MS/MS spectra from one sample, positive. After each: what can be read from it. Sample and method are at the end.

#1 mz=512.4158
495.390   66 [C26H55O8+ loss of NH3], 447.347   40, 327.202   44 [C14H31O8+ loss of C12H27N], 301.273   33, 283.175   26, 257.248   53 [C16H33O2+], 239.148   17, 221.138   23, 213.221   19, 213.185   39, 177.112   139 [C8H17O4+], 169.196   14, 133.086   496 [C6H13O3+], 125.096   16, 117.091   51 [C6H13O2+], 113.133   16, 111.117   26, 109.101   22, 107.086   17, 107.070   22, 99.117   31, 97.101   57 [C7H13+], 95.086   28, 93.070   17, 90.063   13, 89.060   999 [C4H9O2+], 87.044   42 [C4H7O2+], 85.101   175 [C6H13+], 83.086   36, 81.070   26, 73.065   57 [C4H9O+], 71.086   231 [C5H11+], 69.070   32, 67.055   13, 57.070   240 [C4H9+], 55.055   16
Result: [M+NH4]+ of C26H54O8; a weak lead is Dodecylheptaglycol, CCCCCCCCCCCCOCCOCCOCCOCCOCCOCCOCCO or something close to it. Likely class: Organooxygen compounds. It comes off at 5.2 min.
Structure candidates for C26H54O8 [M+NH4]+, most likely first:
- 53% Dodecylheptaglycol, CCCCCCCCCCCCOCCOCCOCCOCCOCCOCCOCCO
- 47% something else

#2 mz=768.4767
688.522   41, 671.495   27, 447.347   26, 301.273   33, 283.175   16, 257.248   55 [C16H33O2+], 221.139   24, 213.222   13, 184.073   12, 177.112   147 [C8H17O4+], 175.097   15, 169.195   15, 161.118   16, 133.086   476 [C6H13O3+], 131.070   27, 117.091   87 [C6H13O2+], 113.133   17, 111.117   29, 107.070   20, 99.117   27, 97.101   42 [C7H13+], 90.063   12, 89.060   999 [C4H9O2+], 87.044   89 [C4H7O2+], 85.101   179 [C6H13+], 83.086   20, 73.065   90 [C4H9O+], 71.086   239 [C5H11+], 69.070   22, 57.070   248 [C4H9+]
Result: Ion formula probably C34H74NO15S+. It comes off at 5.2 min.
Structure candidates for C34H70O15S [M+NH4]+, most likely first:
- 49% CCCCCCCCCCCCOCCOCCOCCOCCOCCOCCOCCOCCOCCOCCOCCOS(=O)(=O)O
- 51% something else

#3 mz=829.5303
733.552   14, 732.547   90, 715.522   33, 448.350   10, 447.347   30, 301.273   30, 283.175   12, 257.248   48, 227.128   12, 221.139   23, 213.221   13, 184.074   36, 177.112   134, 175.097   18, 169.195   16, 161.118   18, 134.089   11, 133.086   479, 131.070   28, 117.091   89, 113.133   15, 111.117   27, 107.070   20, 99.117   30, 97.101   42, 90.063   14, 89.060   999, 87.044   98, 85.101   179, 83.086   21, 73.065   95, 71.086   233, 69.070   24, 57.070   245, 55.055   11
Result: Low-mass fragments fit 133.086 C6H13O3+, 117.091 C6H13O2+, 89.060 C4H9O2+, 87.044 C4H7O2+, 85.101 C6H13+, 73.065 C4H9O+, 71.086 C5H11+, 57.070 C4H9+. Commonly read as 133.086 (polyethylene glycol unit), 89.060 (polyethylene glycol unit), though other structures fit. It comes off at 5.2 min.

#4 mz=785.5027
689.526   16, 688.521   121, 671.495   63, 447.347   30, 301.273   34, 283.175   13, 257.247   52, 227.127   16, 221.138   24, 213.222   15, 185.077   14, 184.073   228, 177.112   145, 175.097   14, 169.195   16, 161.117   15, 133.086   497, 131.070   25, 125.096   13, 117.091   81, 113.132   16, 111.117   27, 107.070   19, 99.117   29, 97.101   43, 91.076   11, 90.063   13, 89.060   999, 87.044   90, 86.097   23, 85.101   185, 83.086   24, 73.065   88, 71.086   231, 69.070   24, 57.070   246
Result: Low-mass fragments fit 133.086 C6H13O3+, 117.091 C6H13O2+, 89.060 C4H9O2+, 87.044 C4H7O2+, 85.101 C6H13+, 73.065 C4H9O+, 71.086 C5H11+, 57.070 C4H9+. Commonly read as 133.086 (polyethylene glycol unit), 89.060 (polyethylene glycol unit), though other structures fit. It comes off at 5.2 min.

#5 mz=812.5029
732.547   29, 715.522   20, 448.351   10, 447.347   37, 301.273   35, 283.175   13, 257.247   57 [C16H33O2+], 221.138   30, 213.221   13, 184.074   70, 177.112   154 [C8H17O4+], 175.097   20, 169.195   17, 161.117   21, 135.102   11, 134.089   11, 133.086   506 [C6H13O3+], 131.070   34, 117.091   102 [C6H13O2+], 113.132   15, 111.117   29, 107.070   28, 99.117   32, 97.101   41 [C7H13+], 90.063   16, 89.060   999 [C4H9O2+], 87.044   101 [C4H7O2+], 85.101   176 [C6H13+], 83.086   23, 73.065   95 [C4H9O+], 71.086   234 [C5H11+], 69.070   22, 57.070   229 [C4H9+], 55.055   11
Result: [M+NH4]+ of C36H74O16S; a weak lead is CCCCCCCCCCCCOCCOCCOCCOCCOCCOCCOCCOCCOCCOCCOCCOCCOS(=O)(=O)O or something close to it. It comes off at 5.2 min.
Structure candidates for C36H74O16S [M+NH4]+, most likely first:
- 52% CCCCCCCCCCCCOCCOCCOCCOCCOCCOCCOCCOCCOCCOCCOCCOCCOS(=O)(=O)O
- 48% something else

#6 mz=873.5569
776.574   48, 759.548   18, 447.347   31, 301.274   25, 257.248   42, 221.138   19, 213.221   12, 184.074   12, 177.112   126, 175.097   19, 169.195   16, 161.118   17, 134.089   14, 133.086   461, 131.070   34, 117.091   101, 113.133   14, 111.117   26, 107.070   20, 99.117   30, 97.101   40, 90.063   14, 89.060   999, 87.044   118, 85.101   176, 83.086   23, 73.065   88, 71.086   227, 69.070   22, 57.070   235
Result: Low-mass fragments fit 133.086 C6H13O3+, 117.091 C6H13O2+, 89.060 C4H9O2+, 87.044 C4H7O2+, 85.101 C6H13+, 73.065 C4H9O+, 71.086 C5H11+, 57.070 C4H9+. Commonly read as 133.086 (polyethylene glycol unit), 89.060 (polyethylene glycol unit), though other structures fit. It comes off at 5.2 min.

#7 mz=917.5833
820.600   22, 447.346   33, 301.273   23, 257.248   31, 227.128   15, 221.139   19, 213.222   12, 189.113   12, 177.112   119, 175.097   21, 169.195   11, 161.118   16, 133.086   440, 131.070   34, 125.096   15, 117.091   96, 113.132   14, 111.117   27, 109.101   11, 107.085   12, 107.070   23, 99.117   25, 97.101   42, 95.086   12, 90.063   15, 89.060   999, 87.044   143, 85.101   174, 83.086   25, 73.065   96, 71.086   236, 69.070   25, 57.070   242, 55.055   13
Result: Low-mass fragments fit 133.086 C6H13O3+, 117.091 C6H13O2+, 89.060 C4H9O2+, 87.044 C4H7O2+, 85.101 C6H13+, 73.065 C4H9O+, 71.086 C5H11+, 57.070 C4H9+. Commonly read as 133.086 (polyethylene glycol unit), 89.060 (polyethylene glycol unit), though other structures fit. It comes off at 5.2 min.

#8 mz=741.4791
645.497   30, 644.496   171, 627.469   93, 447.347   42, 301.274   30, 257.248   55 [C16H33O2+], 227.128   91 [C12H19O4+], 221.139   28, 189.112   41 [C9H17O4+], 184.073   50, 177.112   158 [C8H17O4+], 135.080   27, 133.086   510 [C6H13O3+], 131.070   25, 125.096   81 [C8H13O+], 123.081   37, 121.101   26, 119.086   26, 117.091   80 [C6H13O2+], 111.117   36, 109.101   45 [C8H13+], 107.086   52 [C8H11+], 97.101   86 [C7H13+], 95.086   53 [C7H11+], 93.070   33, 89.060   999 [C4H9O2+], 87.044   84 [C4H7O2+], 85.101   176 [C6H13+], 83.086   58 [C6H11+], 81.070   55 [C6H9+], 73.065   84 [C4H9O+], 71.086   247 [C5H11+], 69.070   40 [C5H9+], 67.055   36, 57.070   244 [C4H9+], 55.055   32
Result: Ion formula probably C32H73N2O14S+. Another ion of the same compound would help confirm this. It comes off at 5.3 min.

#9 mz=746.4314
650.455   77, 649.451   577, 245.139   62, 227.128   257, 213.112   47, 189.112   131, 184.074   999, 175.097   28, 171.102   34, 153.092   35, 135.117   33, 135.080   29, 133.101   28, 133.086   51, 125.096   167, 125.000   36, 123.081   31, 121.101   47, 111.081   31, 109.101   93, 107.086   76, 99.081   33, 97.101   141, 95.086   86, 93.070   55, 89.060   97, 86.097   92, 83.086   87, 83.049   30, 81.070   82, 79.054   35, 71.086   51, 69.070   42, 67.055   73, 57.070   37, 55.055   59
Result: Low-mass fragments fit 133.086 C6H13O3+, 125.096 C8H13O+, 109.101 C8H13+, 107.086 C8H11+, 97.101 C7H13+, 95.086 C7H11+, 93.070 C7H9+, 89.060 C4H9O2+, 86.097 C5H12N+, 83.086 C6H11+, 81.070 C6H9+, 71.086 C5H11+, 67.055 C5H7+, 55.055 C4H7+. It comes off at 5.3 min.

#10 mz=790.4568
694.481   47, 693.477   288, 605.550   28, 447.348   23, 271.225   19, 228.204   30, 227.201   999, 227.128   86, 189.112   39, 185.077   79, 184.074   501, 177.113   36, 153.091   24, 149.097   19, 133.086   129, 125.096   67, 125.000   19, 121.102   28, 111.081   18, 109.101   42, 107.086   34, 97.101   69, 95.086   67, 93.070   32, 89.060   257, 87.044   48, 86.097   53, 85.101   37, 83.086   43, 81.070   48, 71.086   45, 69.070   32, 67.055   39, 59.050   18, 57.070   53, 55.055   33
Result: Low-mass fragments fit 133.086 C6H13O3+, 125.096 C8H13O+, 97.101 C7H13+, 95.086 C7H11+, 89.060 C4H9O2+, 86.097 C5H12N+, 57.070 C4H9+. Commonly read as 89.060 (polyethylene glycol unit), though other structures fit. It comes off at 5.3 min.

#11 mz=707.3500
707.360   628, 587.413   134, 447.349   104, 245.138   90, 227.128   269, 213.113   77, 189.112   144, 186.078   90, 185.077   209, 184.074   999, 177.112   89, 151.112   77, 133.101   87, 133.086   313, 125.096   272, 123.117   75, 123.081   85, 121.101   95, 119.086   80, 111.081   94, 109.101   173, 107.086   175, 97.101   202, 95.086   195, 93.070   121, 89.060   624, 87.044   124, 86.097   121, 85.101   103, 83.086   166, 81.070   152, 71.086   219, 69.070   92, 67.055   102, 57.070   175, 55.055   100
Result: Low-mass fragments fit 151.112 C10H15O+, 133.101 C10H13+, 133.086 C6H13O3+, 125.096 C8H13O+, 123.117 C9H15+, 123.081 C8H11O+, 119.086 C9H11+, 111.081 C7H11O+, 109.101 C8H13+, 107.086 C8H11+, 97.101 C7H13+, 95.086 C7H11+, 93.070 C7H9+, 89.060 C4H9O2+, 87.044 C4H7O2+, 86.097 C5H12N+, 85.101 C6H13+, 83.086 C6H11+, 81.070 C6H9+, 71.086 C5H11+, 69.070 C5H9+, 67.055 C5H7+, 57.070 C4H9+, 55.055 C4H7+. Commonly read as 133.086 (polyethylene glycol unit), 89.060 (polyethylene glycol unit), though other structures fit. It comes off at 5.3 min.

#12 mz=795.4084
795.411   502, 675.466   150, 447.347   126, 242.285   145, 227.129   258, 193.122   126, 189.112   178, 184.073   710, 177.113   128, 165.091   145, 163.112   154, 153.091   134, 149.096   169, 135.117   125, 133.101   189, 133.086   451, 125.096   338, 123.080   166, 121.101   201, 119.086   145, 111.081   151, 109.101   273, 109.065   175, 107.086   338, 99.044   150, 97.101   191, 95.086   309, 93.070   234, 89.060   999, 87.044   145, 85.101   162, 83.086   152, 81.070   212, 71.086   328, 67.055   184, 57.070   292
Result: Low-mass fragments fit 163.112 C11H15O+, 153.091 C9H13O2+, 149.096 C10H13O+, 135.117 C10H15+, 133.101 C10H13+, 133.086 C6H13O3+, 125.096 C8H13O+, 119.086 C9H11+, 111.081 C7H11O+, 109.101 C8H13+, 109.065 C7H9O+, 107.086 C8H11+, 99.044 C5H7O2+, 97.101 C7H13+, 95.086 C7H11+, 93.070 C7H9+, 89.060 C4H9O2+, 87.044 C4H7O2+, 85.101 C6H13+, 83.086 C6H11+, 81.070 C6H9+, 71.086 C5H11+, 67.055 C5H7+, 57.070 C4H9+. Commonly read as 133.086 (polyethylene glycol unit), 89.060 (polyethylene glycol unit), though other structures fit. It comes off at 5.3 min.

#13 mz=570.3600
535.326   192, 447.347   45 [C26H48NaO4+ loss of C2H5NO5], 365.234   66, 291.195   489 [C18H27O3+], 273.185   42 [C18H25O2+], 245.190   75 [C17H25O+], 245.138   166 [C12H21O5+], 227.201   44 [C14H27O2+], 227.128   336 [C12H19O4+], 194.126   44, 193.123   999 [C12H17O2+], 189.112   130 [C9H17O4+], 179.107   42 [C11H15O2+], 171.102   119 [C9H15O3+], 165.091   132 [C10H13O2+], 153.091   63 [C9H13O2+], 151.112   48 [C10H15O+], 135.080   65 [C9H11O+], 133.086   101 [C6H13O3+], 125.096   203 [C8H13O+], 109.101   101 [C8H13+], 107.086   113 [C8H11+], 99.081   57 [C6H11O+], 97.101   143 [C7H13+], 95.086   69 [C7H11+], 93.070   86 [C7H9+], 89.060   215 [C4H9O2+], 87.044   41 [C4H7O2+], 83.086   65 [C6H11+], 81.070   98 [C6H9+], 79.055   45 [C6H7+], 71.086   89 [C5H11+], 69.070   41 [C5H9+], 67.055   101 [C5H7+], 57.070   58 [C4H9+], 55.055   49 [C4H7+]
Result: Ion formula probably C28H53NNaO9+. Another ion of the same compound would help confirm this. It comes off at 5.3 min.

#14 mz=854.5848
447.348   48 [C28H47O4+], 335.257   22, 291.232   189 [C19H31O2+], 273.222   29, 247.206   155 [C17H27O+], 227.127   20, 193.123   25, 191.107   33, 184.074   69, 177.113   144 [C8H17O4+], 175.097   51 [C8H15O4+], 167.106   22, 165.091   52 [C10H13O2+], 163.112   53 [C11H15O+], 149.096   70 [C10H13O+], 147.081   85 [C10H11O+], 135.081   41 [C9H11O+], 133.086   588 [C6H13O3+], 131.070   90 [C6H11O3+], 123.081   25, 121.101   22, 121.065   117 [C8H9O+], 119.086   24, 117.091   24, 109.101   20, 107.086   29, 107.071   30, 95.086   30, 93.070   29, 91.054   26, 89.060   999 [C4H9O2+], 87.044   310 [C4H7O2+], 85.101   189 [C6H13+], 73.065   41 [C4H9O+], 71.086   325 [C5H11+], 57.070   169 [C4H9+]
Result: [M+NH4]+ of C43H80O15; a weak lead is CCCCCCCCCc1ccc(OCCOCCOCCOCCOCCOCCOCCOCCOCCOCCOCCOCCOCCOCCO)cc1 or something close to it. Likely class: Phenol ethers. It comes off at 5.3 min.
Structure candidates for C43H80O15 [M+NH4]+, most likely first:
- 33% CCCCCCCCCc1ccc(OCCOCCOCCOCCOCCOCCOCCOCCOCCOCCOCCOCCOCCOCCO)cc1
- 6% CCC(C)CCC(CC)c1ccc(OCCOCCOCCOCCOCCOCCOCCOCCOCCOCCOCCOCCOCCOCCO)cc1
- 4% CCCCCCC(C)(C)c1ccc(OCCOCCOCCOCCOCCOCCOCCOCCOCCOCCOCCOCCOCCOCCO)cc1
- 57% something else

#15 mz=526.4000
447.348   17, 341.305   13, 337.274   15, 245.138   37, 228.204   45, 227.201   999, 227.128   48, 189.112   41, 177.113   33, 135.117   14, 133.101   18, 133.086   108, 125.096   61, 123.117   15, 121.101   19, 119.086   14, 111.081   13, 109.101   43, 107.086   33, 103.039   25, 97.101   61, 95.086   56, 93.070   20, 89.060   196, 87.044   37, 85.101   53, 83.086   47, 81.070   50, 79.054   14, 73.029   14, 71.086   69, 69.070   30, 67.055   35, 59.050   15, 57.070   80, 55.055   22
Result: Low-mass fragments fit 133.086 C6H13O3+, 125.096 C8H13O+, 97.101 C7H13+, 95.086 C7H11+, 89.060 C4H9O2+, 85.101 C6H13+, 81.070 C6H9+, 71.086 C5H11+, 57.070 C4H9+. Commonly read as 89.060 (polyethylene glycol unit), though other structures fit. It comes off at 5.4 min.

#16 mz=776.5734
591.359   16, 447.347   14, 283.175   10, 221.138   25, 184.074   69, 177.112   166 [C8H17O4+], 175.097   24, 134.089   13, 133.086   614 [C6H13O3+], 131.071   39, 117.091   23, 107.070   13, 90.063   15, 89.060   999 [C4H9O2+], 87.044   128 [C4H7O2+], 85.101   20, 73.065   21, 71.086   26, 57.070   26
Result: Ion formula probably C38H82NO14+. Likely class: Organooxygen compounds. It comes off at 5.4 min.
Structure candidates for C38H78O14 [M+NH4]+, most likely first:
- 42% CCCCCCCCCCCCOCCOCCOCCOCCOCCOCCOCCOCCOCCOCCOCCOCCOCCO
- 58% something else

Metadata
Sample origin: Homo sapiens
MS platform: Q Exactive
Study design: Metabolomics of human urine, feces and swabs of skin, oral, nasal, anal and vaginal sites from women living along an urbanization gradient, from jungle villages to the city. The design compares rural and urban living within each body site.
This injection: clinical group: healthy; material: oral cavity; extract: ethanol-water (9:1); method: C18 positive ESI, Q Exactive
Study: Amerindians UrbanizationGradient
